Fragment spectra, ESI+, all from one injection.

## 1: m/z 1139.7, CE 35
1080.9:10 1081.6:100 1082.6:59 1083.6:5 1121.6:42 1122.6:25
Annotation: [M+K]+ of C60H92N8O11; a weak lead is Aureobasidin A, CCC(C)C1NC(=O)C2CCCN2C(=O)C(Cc2ccccc2)N(C)C(=O)C(Cc2ccccc2)NC(=O)C(C(C)C)N(C)C(=O)C(C(C)CC)OC(=O)C(C(C)(C)O)N(C)C(=O)C(CC(C)C)NC(=O)C(C(C)C)N(C)C1=O or something close to it. Another ion of the same compound would help confirm this. Retention 51.7 min.

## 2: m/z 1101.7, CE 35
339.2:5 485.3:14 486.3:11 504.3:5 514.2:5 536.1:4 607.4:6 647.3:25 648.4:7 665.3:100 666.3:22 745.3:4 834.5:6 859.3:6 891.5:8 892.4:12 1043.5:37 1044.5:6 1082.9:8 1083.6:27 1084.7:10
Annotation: [M+H]+ of C60H92N8O11; a weak lead is Aureobasidin A, CCC(C)C1NC(=O)C2CCCN2C(=O)C(Cc2ccccc2)N(C)C(=O)C(Cc2ccccc2)NC(=O)C(C(C)C)N(C)C(=O)C(C(C)CC)OC(=O)C(C(C)(C)O)N(C)C(=O)C(CC(C)C)NC(=O)C(C(C)C)N(C)C1=O or something close to it. A better scan would help confirm this. Retention 51.7 min.
Candidates for C60H92N8O11 [M+H]+, with the chance of each: Aureobasidin A, CCC(C)C1NC(=O)C2CCCN2C(=O)C(Cc2ccccc2)N(C)C(=O)C(Cc2ccccc2)NC(=O)C(C(C)C)N(C)C(=O)C(C(C)CC)OC(=O)C(C(C)(C)O)N(C)C(=O)C(CC(C)C)NC(=O)C(C(C)C)N(C)C1=O: 0.52; something else: 0.48

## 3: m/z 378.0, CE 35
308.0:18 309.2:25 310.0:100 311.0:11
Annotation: Likely inorganic or metal-containing ion. A better scan would help confirm this. Retention 53.1 min.

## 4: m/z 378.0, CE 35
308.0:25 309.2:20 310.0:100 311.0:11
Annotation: Likely inorganic or metal-containing ion. A better scan would help confirm this. Retention 53.2 min.

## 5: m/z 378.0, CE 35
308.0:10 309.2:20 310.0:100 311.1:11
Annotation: Likely inorganic or metal-containing ion. A better scan would help confirm this. Retention 53.2 min.

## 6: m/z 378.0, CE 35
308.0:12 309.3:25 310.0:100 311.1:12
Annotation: Likely inorganic or metal-containing ion. A better scan would help confirm this. Retention 53.2 min.

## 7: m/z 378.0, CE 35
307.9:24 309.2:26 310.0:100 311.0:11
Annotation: Likely inorganic or metal-containing ion. Retention 53.2 min.

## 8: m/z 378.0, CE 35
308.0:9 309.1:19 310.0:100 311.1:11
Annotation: Likely inorganic or metal-containing ion. Retention 53.3 min.

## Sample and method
Listed for the study as a whole: Arabidopsis thaliana, blank sample
Instrument: LTQ-FT (Thermo Fisher Scientific)
Sample metadata: genotype: wild-type; organism: Arabidopsis thaliana; tissue: leaf
Dataset: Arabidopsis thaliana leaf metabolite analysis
